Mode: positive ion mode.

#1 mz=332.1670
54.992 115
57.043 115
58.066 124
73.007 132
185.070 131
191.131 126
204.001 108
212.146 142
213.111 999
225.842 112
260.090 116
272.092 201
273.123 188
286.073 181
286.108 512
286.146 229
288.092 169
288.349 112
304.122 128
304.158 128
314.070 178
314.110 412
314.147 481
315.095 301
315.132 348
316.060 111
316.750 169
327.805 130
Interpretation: The ion is C13H27NNaO7+. Another ion of the same compound would help confirm this. It comes off at 2.5 min.

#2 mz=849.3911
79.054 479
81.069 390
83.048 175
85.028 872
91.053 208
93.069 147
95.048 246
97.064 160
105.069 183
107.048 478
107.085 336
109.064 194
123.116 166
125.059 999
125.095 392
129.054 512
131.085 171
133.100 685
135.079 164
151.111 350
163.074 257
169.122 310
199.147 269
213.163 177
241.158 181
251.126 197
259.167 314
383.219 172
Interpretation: Small ions: 133.100 C10H13+, 129.054 C6H9O3+, 125.095 C8H13O+, 125.059 C7H9O2+, 107.048 C7H7O+, 85.028 C4H5O2+, 81.069 C6H9+, 79.054 C6H7+. Formula: undetermined. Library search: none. It comes off at 4.8 min.

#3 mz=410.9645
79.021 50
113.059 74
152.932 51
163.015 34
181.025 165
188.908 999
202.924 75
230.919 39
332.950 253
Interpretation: Reads as inorganic or metal-containing ion. (p = 0.80). It comes off at 5.7 min.

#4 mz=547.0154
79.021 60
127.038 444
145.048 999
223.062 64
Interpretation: Small ions: 145.048 C6H9O4+, 127.038 C6H7O3+. Formula candidates: C23H15O14S+ (score 0.08, explains 88%). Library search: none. It comes off at 6.1 min.

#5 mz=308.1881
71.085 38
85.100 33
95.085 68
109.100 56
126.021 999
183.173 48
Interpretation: Peaks explained: 183.173 C12H23O+, 126.021 C2H8NO3S+, 109.100 C8H13+, 95.085 C7H11+. Ion C14H30NO4S+, likely [M+H]+ of C14H29NO4S; structure open. (p = 0.97). It comes off at 8.0 min.
Ranked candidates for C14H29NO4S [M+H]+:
  20% Tau-C12:0, CCCCCCCCCCCC(=O)NCCS(=O)(=O)O
  80% none of these

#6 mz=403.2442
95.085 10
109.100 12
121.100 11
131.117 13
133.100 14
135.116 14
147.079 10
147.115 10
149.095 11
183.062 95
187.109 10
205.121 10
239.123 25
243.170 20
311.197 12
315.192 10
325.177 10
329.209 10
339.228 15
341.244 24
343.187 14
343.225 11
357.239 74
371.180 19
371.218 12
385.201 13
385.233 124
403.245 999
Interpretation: Precursor loses H2O to 385.233, CH2O2 + H2O to 339.228. Ion C22H36NaO5+, likely [M+Na]+ of C22H36O5; structure open. (p = 0.86). It comes off at 8.6 min.

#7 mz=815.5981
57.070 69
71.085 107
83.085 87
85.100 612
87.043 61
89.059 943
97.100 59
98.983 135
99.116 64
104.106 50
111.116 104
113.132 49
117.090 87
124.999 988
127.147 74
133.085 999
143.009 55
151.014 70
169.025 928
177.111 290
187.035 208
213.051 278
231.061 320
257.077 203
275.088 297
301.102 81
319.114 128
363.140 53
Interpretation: Small ions: 133.085 C6H13O3+, 127.147 C9H19+, 117.090 C6H13O2+, 111.116 C8H15+, 89.059 C4H9O2+, 85.100 C6H13+, 83.085 C6H11+, 71.085 C5H11+. Possible markers: 133.085 (polyethylene glycol unit), 89.059 (polyethylene glycol unit). Formula: undetermined. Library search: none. It comes off at 10.8 min.

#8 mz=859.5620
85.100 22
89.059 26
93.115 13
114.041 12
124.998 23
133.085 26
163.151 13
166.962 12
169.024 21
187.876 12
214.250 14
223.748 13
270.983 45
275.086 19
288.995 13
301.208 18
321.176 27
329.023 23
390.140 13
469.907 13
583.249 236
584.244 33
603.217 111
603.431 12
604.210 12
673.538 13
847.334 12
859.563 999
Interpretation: Small ions: 169.024 C6H5N2O4+, 133.085 C6H13O3+, 89.059 C4H9O2+. Formula: undetermined. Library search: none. It comes off at 12.1 min.

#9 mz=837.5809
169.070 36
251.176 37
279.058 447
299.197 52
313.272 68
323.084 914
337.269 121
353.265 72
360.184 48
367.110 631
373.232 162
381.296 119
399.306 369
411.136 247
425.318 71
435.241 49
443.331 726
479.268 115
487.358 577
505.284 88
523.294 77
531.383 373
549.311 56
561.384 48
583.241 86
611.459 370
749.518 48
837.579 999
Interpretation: Assigned ions: 611.459 C32H68O8P+, 531.383 C27H56NaO8+, 443.331 C23H48NaO6+, 279.058 C8H17NaO7P+. Best ion formula, uncertain: C42H87NaO12P+. (p = 0.54). It comes off at 12.2 min.
Ranked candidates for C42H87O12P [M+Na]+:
  10% CCCCCCCCCCCCCOCCOCCOCCOCCOP(=O)(O)OCCOCCOCCOCCOCCCCCCCCCCCCC (in silico)
  3% CCCCCCCCCCCCCOCCOCCOCCOCCOCCOP(=O)(O)OCCOCCOCCOCCCCCCCCCCCCC (in silico)
  87% none of these

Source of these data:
Source given for the study: environmental samples
Acquired on: LTQ Orbitrap Elite
Material: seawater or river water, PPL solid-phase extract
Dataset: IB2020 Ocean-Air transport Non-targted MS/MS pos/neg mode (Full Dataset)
